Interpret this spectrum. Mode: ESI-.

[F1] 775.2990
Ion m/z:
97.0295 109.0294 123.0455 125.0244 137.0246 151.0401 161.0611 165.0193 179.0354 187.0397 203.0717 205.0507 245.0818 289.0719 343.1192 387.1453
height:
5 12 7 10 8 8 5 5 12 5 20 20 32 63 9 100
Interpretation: Possibly a dimer of the ion at 387.1453. By mass alone: 125.0244 C6H5O3-, 123.0455 C7H7O2-, 109.0294 C6H5O2-. CE 27.5.

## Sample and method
Source given for the study: Taxus wallichiana var. chinensis
Acquired on: Q Exactive
Title: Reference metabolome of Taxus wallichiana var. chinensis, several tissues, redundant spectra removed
